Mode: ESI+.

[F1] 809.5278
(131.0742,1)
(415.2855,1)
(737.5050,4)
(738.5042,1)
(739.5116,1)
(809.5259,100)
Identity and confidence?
Best ion formula, uncertain: C39H78NaO15+. This ion alone may not settle the call. (p = 0.70). tR 6.6 min.

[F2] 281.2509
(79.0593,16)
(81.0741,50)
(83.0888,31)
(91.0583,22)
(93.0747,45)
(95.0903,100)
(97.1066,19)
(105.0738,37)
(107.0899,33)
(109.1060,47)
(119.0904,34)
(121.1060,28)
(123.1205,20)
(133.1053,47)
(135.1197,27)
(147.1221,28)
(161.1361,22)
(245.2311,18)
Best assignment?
The ion is C18H33O2+. Much of the strong signal is not assigned to this ion. tR 6.8 min.

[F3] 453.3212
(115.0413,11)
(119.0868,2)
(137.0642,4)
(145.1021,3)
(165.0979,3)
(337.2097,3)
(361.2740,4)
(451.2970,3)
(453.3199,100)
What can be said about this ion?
The ion is C24H46NaO6+. A better scan would help confirm this. tR 6.9 min.

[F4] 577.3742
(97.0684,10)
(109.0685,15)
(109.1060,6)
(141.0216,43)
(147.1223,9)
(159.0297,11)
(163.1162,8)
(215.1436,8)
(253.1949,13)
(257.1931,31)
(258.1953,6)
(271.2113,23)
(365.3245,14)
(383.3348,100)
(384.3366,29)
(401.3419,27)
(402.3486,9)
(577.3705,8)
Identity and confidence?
C33H53O8+; most likely C33H52O8 as [M+H]+. No structure assigned. (p = 0.86). tR 6.5 min.
Peak formulas, by exact mass: 577.3705: C33H53O8+ (precursor); 401.3419: C27H45O2+ loss of C6H8O6; 383.3348: C27H43O+ loss of C6H10O7; 365.3245: C27H41+; 257.1931: C18H25O+; 253.1949: C19H25+; 215.1436: C15H19O+; 159.0297: C6H7O5+

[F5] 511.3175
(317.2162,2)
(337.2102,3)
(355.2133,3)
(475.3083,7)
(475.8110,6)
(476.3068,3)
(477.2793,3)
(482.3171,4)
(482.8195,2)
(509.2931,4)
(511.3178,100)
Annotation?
Best ion formula, uncertain: C26H49NaO6P+. This ion alone may not settle the call. tR 6.9 min.

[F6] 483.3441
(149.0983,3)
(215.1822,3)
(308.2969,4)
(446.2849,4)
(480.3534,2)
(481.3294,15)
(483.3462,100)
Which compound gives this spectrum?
Candidate ion formulas, none certain: C26H47N2O6+ (score 0.14, explains 72%). tR 6.7 min.

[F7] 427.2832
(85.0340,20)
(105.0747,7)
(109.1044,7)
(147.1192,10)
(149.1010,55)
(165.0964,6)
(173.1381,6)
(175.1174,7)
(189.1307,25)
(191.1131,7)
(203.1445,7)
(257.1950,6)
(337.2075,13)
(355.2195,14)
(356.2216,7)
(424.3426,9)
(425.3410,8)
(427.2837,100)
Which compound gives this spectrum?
The ion is C25H40NaO4+. This ion alone may not settle the call. Much of the strong signal is not assigned to this ion. tR 6.7 min.

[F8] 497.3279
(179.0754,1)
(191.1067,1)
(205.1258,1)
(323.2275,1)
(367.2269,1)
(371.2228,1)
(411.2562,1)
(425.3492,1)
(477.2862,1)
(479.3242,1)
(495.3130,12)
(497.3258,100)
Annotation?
Best ion formula, uncertain: C29H46NaO5+. A better scan would help confirm this. tR 6.9 min.

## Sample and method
Acquired on: impact
Study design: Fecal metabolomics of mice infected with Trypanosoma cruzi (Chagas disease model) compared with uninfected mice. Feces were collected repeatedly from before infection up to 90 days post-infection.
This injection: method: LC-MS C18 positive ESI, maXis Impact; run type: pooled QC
Keywords: Chagas, fecal, Trypanosoma cruzi
